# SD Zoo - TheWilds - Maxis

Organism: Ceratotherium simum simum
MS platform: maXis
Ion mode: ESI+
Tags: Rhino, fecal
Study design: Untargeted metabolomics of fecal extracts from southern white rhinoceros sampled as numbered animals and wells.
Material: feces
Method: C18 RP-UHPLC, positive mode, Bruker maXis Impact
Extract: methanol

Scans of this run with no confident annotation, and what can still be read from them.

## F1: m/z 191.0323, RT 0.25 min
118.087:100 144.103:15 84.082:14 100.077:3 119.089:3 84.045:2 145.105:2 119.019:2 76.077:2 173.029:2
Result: Unknown.

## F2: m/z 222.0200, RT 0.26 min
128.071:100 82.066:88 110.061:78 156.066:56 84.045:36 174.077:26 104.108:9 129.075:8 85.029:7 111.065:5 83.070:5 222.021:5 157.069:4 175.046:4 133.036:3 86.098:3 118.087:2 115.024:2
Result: Small ions: 85.029 C4H5O2+, 84.045 C4H6NO+. Often a marker: 84.045 (glutamate or glutamine fragment); isomers are possible.

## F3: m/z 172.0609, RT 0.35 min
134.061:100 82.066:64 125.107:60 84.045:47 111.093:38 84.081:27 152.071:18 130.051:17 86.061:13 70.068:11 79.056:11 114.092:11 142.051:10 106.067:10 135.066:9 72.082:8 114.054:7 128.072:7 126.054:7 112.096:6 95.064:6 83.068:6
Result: Likely formula C7H9NO4 ([M+H]+, ion C7H10NO4+).

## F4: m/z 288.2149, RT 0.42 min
115.088:100[C5H11N2O+ (loss of C6H15N5O)] 98.061:48[C5H8NO+ (loss of C6H18N6O)] 271.188:33[C11H23N6O2+ (loss of NH3)] 245.209:31[C10H25N6O+ (loss of HNCO)] 228.182:30[C10H22N5O+ (loss of CH4N2O)] 288.215:23[C11H26N7O2+ (precursor)] 254.162:22 185.176:19[C9H21N4+ (loss of C2H5N3O2)] 132.114:16[C5H14N3O+ (loss of C6H12N4O)] 211.157:16[C10H19N4O+ (loss of CH7N3O)] 157.108:14 72.083:11 114.103:9[C5H12N3+ (loss of C6H14N4O2)] 202.202:8 116.089:8 144.066:6 237.134:5 272.189:5 97.078:5 246.211:4 174.135:4[C6H16N5O+ (loss of C5H10N2O)] 229.185:4
Result: Likely formula C11H25N7O2 ([M+H]+, ion C11H26N7O2+). Class: Carboxylic acids and derivatives. Estimated probability 0.79.

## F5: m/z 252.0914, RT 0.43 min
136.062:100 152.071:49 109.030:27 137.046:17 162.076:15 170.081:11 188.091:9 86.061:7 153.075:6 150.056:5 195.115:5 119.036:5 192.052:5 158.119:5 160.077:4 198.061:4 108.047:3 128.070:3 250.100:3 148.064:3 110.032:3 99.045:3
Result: Small ions: 86.061 C4H8NO+.

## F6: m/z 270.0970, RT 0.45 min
136.063:100 152.057:83 188.071:39[C11H10NO2+ (loss of CH6O4)] 145.065:34[C10H9O+ (loss of C2H7NO5)] 160.076:30[C10H10NO+ (loss of C2H6O5)] 151.076:26[C9H11O2+ (loss of C3H5NO4)] 107.050:21[C7H7O+ (loss of C5H9NO5)] 133.066:19[C9H9O+ (loss of C3H7NO5)] 206.081:18 137.047:16[C7H7NO2+•] 162.092:14[C10H12NO+ (loss of C2H4O5)] 170.060:14 135.031:14 169.050:11[C8H9O4+ (loss of C4H7NO2)] 153.041:8[C4H9O6+ (loss of C8H7N)] 117.070:7 153.059:6 111.043:6 98.061:6[C5H8NO+ (loss of C7H8O5)] 178.085:5 115.087:5 105.071:5[C8H9+ (loss of C4H7NO6)]
Result: Likely formula C12H15NO6 ([M+H]+, ion C12H16NO6+). A better scan would help confirm this. Estimated probability 0.70.
Possible structures for C12H15NO6 [M+H]+ (probability): NC(CC(O)(Cc1ccc(O)cc1)C(=O)O)C(=O)O 0.10 | not listed 0.90

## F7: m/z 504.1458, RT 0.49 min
130.051:100[C5H8NO3+] 168.066:64[C8H10NO3+] 214.071:52[C9H12NO5+] 148.062:51[C5H10NO4+] 102.056:34[C4H8NO2+] 84.046:31 196.061:20[C9H10NO4+] 277.102:18 228.050:17 136.041:12 260.075:10[C5H14N3O9+] 182.045:9 245.078:8[C9H13N2O6+] 169.071:8 259.091:8 343.115:8[C14H19N2O8+ (loss of C5H7NO5)] 241.081:7 329.099:6[C13H17N2O8+ (loss of C6H9NO5)] 297.109:6[C13H17N2O6+] 270.099:6[C12H16NO6+] 215.076:6 357.088:6
Result: Likely formula C19H25N3O13 ([M+H]+, ion C19H26N3O13+). Class: Carboxylic acids and derivatives. Estimated probability 0.83.
Possible structures for C19H25N3O13 [M+H]+ (probability): O=C(O)C=CC(=O)NC(CCC(=O)NC(CCC(=O)NC(CCC(=O)O)C(=O)O)C(=O)O)C(=O)O (in silico) 0.18 | not listed 0.82

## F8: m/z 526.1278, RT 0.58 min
526.129:100[C19H25N3NaO13+ (precursor)] 397.087:53[C14H18N2NaO10+ (loss of C5H7NO3)] 268.044:28 299.082:23 379.076:23[C14H16N2NaO9+ (loss of C5H9NO4)] 236.051:22 192.064:21 170.044:18[C5H9NNaO4+] 321.105:16[C9H21O12+] 365.100:16 253.083:15[C11H13N2O5+] 351.083:10 250.036:10[C11H8NO6+] 281.079:10 298.088:9 152.031:9 311.074:8 168.067:8[C8H10NO3+] 286.064:7 343.117:7 130.051:7[C5H8NO3+] 295.086:7
Result: Likely formula C19H25N3O13 ([M+Na]+, ion C19H25N3NaO13+). Another ion of the same compound would help confirm this. Estimated probability 0.74.

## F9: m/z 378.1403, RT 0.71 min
153.055:100[C8H9O3+] 181.049:26 139.040:23[C7H7O3+] 135.044:23[C8H7O2+] 216.121:17 145.052:12 97.029:12[C5H5O2+] 85.028:10[C4H5O2+] 127.045:9 109.028:8 163.042:8 154.056:7 237.024:7[C7H9O9+ (loss of C8H15NO)] 219.065:7 111.045:7[C6H7O2+] 204.097:6 219.023:6 150.094:6 201.017:6 147.048:6 209.945:6 276.075:6
Result: Likely formula C15H20O10 ([M+NH4]+, ion C15H24NO10+). Estimated probability 0.75.

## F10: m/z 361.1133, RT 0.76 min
153.056:100[C8H9O3+] 139.040:43[C7H7O3+] 135.045:43[C8H7O2+] 181.051:23[C9H9O4+ (loss of C6H12O6)] 85.031:15 127.039:11[C6H7O3+] 154.059:9 281.150:9 111.045:8[C6H7O2+] 219.069:6 136.048:6 107.050:6[C7H7O+] 115.039:5[C5H7O3+] 215.070:4 247.063:4[C13H11O5+ (loss of C2H10O5)] 131.048:4 173.062:4 147.043:4 108.051:4 185.061:4 276.072:4 163.040:3
Result: Likely formula C15H20O10 ([M+H]+, ion C15H21O10+). Estimated probability 0.83.

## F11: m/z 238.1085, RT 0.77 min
146.098:100[C10H12N+ (loss of C2H4O4)] 132.082:29[C9H10N+ (loss of C3H6O4)] 105.071:27[C8H9+ (loss of C4H7NO4)] 120.081:22 118.067:14[C8H8N+ (loss of C4H8O4)] 192.102:14 129.069:14 119.075:12[C8H9N+•] 103.056:11 131.073:9 117.058:8 107.053:7 147.100:6 130.066:6[C9H8N+ (loss of C3H8O4)] 128.064:6 151.043:5 137.024:4[C7H5O3+ (loss of C5H11NO)] 193.028:4 162.094:4 176.076:4 183.910:4 131.049:4
Result: Tentatively 1-carboxyethylphenylalanine, CC(NC(Cc1ccccc1)C(=O)O)C(=O)O or a related isomer (C12H15NO4, [M+H]+). Class: Carboxylic acids and derivatives. Estimated probability 0.63.
Possible structures for C12H15NO4 [M+H]+ (probability): 1-carboxyethylphenylalanine, CC(NC(Cc1ccccc1)C(=O)O)C(=O)O 0.27 | not listed 0.73

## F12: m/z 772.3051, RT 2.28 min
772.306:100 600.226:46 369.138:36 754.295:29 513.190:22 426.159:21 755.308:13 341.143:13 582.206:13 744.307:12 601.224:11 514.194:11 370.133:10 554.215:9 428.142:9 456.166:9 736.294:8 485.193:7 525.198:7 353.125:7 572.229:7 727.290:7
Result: Neutral losses: H2O to 754.295.

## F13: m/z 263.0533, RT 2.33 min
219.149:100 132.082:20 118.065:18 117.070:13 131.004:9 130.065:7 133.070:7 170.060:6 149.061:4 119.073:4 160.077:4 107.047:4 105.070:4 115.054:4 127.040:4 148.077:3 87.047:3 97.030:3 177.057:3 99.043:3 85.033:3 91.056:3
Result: Composition C11H12NaO6+; not identified further. Another ion of the same compound would help confirm this. Some main peaks are unassigned, so the spectrum may be mixed.

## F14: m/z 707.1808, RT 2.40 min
295.061:100[C17H11O5+] 163.040:28[C9H7O3+] 313.073:17[C17H13O6+] 269.081:15[C16H13O4+] 296.065:14 177.054:4 297.072:4 251.075:4 139.042:3 145.029:3 644.020:2 314.079:2 321.040:2
Result: Best ion formula, uncertain: C32H35O18+. Class: Aryltetralin lignans. Estimated probability 0.85.

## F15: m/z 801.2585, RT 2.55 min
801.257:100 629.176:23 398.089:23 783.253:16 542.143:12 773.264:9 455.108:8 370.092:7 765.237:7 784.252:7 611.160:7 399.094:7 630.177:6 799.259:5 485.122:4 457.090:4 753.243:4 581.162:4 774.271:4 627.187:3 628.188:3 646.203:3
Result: Neutral losses: H2O to 783.253, CO to 773.264, 2 H2O to 765.237.
